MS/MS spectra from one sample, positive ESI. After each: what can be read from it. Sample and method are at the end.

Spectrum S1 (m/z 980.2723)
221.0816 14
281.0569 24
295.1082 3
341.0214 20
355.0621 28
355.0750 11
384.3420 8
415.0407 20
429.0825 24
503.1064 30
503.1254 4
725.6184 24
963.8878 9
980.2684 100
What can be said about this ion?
Likely siloxane background ion. Confidence 0.95. Retention time: 13.6 min.

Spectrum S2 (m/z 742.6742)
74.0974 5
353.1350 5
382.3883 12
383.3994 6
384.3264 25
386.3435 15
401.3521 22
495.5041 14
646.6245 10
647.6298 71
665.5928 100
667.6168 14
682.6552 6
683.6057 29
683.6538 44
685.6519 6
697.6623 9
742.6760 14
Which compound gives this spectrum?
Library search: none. No formula scored well. Neutral losses: C3H9N to 683.6057. Fragments with one fitting formula: 74.0974 C4H12N+. Retention time: 13.7 min.

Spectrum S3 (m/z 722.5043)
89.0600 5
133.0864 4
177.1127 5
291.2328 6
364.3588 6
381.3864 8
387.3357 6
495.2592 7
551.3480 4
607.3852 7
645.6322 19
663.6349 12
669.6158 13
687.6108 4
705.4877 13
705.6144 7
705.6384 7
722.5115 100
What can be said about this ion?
Ion formula probably C37H72NO12+. Retention time: 13.8 min.

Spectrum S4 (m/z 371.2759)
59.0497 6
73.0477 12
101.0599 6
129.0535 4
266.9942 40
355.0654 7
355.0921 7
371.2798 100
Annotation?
Likely siloxane background ion. Confidence 0.95. Retention time: 14.0 min.

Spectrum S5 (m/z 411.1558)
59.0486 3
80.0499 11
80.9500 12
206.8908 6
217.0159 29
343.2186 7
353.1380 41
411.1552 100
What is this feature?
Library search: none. No formula scored well. Fragments with one fitting formula: 80.0499 C5H6N+, 59.0486 C3H7O+. Retention time: 14.0 min.

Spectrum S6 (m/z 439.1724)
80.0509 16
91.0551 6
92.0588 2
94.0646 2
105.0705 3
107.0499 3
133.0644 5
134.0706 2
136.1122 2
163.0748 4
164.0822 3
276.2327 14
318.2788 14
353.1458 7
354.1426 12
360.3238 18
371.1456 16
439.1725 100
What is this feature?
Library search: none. No formula scored well. Fragments with one fitting formula: 136.1122 C9H14N+, 105.0705 C8H9+, 91.0551 C7H7+, 80.0509 C5H6N+. Retention time: 14.0 min.

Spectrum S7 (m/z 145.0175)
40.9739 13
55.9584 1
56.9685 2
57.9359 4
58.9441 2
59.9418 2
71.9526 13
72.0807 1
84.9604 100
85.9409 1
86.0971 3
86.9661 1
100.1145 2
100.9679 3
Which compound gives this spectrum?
Likely inorganic or metal-containing ion. Confidence 0.80. Retention time: 14.1 min.

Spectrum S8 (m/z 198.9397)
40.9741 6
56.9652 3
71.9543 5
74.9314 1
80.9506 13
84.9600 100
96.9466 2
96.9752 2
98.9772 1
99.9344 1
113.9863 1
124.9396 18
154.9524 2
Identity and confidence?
Likely inorganic or metal-containing ion. Confidence 0.80. Retention time: 14.1 min.

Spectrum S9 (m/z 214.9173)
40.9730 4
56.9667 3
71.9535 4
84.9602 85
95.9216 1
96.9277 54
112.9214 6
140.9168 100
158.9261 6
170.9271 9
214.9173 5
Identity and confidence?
Likely inorganic or metal-containing ion. Confidence 0.80. Retention time: 14.1 min.

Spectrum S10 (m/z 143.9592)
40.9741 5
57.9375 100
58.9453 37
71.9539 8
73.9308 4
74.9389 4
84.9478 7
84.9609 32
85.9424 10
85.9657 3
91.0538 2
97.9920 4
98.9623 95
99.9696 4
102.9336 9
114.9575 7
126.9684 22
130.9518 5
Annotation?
Likely inorganic or metal-containing ion. Confidence 0.80. Retention time: 14.1 min.

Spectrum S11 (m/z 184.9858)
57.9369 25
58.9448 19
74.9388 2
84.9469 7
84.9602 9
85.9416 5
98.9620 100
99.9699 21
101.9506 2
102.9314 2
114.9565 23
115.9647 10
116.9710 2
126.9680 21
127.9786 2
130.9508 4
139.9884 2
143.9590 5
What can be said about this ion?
Likely inorganic or metal-containing ion. Confidence 0.80. Retention time: 14.1 min.

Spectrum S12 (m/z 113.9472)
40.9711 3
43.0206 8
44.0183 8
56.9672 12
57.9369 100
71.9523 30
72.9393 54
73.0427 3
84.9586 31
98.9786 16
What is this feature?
Likely inorganic or metal-containing ion. Confidence 0.80. Retention time: 14.2 min.

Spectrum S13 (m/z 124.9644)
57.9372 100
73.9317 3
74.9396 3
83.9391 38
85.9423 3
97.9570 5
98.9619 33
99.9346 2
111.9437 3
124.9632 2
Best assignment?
Likely inorganic or metal-containing ion. Confidence 0.80. Retention time: 14.2 min.

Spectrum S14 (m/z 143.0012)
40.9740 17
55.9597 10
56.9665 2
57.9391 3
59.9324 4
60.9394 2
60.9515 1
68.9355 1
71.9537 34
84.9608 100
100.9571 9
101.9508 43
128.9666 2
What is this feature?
Likely inorganic or metal-containing ion. Confidence 0.80. Retention time: 14.2 min.

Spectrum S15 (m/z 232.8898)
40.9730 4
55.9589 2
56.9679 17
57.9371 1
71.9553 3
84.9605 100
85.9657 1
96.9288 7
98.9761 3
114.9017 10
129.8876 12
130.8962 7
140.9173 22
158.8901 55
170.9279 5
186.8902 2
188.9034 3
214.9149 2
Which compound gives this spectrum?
Likely inorganic or metal-containing ion. Confidence 0.80. Retention time: 14.2 min.

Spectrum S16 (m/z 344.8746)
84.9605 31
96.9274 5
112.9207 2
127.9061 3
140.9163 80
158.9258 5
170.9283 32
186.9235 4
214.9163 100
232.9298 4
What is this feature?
Likely inorganic or metal-containing ion. Confidence 0.80. Retention time: 14.2 min.

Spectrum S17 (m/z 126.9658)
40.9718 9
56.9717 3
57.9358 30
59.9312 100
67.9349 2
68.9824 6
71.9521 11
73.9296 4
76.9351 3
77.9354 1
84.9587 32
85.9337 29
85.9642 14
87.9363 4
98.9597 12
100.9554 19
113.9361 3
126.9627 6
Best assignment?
Likely inorganic or metal-containing ion. Confidence 0.80. Retention time: 14.2 min.

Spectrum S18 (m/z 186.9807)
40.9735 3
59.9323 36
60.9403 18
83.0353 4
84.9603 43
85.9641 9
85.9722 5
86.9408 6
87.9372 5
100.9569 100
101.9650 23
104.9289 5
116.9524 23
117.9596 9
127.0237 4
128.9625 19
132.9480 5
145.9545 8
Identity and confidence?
Likely inorganic or metal-containing ion. Confidence 0.80. Retention time: 14.2 min.

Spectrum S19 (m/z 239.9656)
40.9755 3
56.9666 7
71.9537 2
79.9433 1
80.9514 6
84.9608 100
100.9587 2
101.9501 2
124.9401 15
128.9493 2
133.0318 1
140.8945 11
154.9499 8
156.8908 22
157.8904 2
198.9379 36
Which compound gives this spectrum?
Likely inorganic or metal-containing ion. Confidence 0.80. Retention time: 14.2 min.

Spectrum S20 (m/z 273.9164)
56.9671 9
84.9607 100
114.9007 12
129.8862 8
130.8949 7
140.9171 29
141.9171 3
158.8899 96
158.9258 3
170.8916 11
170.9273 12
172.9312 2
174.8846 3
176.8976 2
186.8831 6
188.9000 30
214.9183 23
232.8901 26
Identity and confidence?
Likely inorganic or metal-containing ion. Confidence 0.80. Retention time: 14.2 min.

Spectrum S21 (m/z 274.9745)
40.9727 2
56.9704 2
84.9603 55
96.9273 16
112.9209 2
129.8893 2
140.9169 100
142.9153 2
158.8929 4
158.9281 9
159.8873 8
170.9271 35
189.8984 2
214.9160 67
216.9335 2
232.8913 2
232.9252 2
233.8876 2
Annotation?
Likely inorganic or metal-containing ion. Confidence 0.80. Retention time: 14.2 min.

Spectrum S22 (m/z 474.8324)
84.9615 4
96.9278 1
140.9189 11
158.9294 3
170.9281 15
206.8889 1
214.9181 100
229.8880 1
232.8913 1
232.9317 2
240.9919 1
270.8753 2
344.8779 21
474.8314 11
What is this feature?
Likely inorganic or metal-containing ion. Confidence 0.80. Retention time: 14.2 min.

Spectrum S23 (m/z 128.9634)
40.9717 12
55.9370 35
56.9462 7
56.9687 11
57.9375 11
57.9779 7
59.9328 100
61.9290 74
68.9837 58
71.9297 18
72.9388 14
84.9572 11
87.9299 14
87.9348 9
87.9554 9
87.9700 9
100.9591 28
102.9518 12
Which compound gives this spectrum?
Likely inorganic or metal-containing ion. Confidence 0.80. Retention time: 14.2 min.

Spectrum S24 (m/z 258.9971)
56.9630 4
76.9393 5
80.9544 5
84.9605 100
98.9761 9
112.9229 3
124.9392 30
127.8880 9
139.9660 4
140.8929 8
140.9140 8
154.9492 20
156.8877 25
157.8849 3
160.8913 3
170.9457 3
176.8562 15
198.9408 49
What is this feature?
Likely inorganic or metal-containing ion. Confidence 0.80. Retention time: 14.2 min.

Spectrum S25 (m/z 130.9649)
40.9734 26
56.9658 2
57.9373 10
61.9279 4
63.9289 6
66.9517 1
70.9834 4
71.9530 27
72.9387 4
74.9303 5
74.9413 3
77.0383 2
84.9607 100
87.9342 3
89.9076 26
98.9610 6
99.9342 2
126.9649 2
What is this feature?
Likely inorganic or metal-containing ion. Confidence 0.80. Retention time: 14.2 min.

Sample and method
Source given for the study: unidentified soil organisms
MS platform: TripleTOF 5600
Study design: Untargeted metabolomics of soil samples was used to study how soil metabolites change under different nitrogen deposition conditions.
Material: soil
Method: positive mode, TripleTOF 5600
Dataset: Nitrogen deposition soil samples
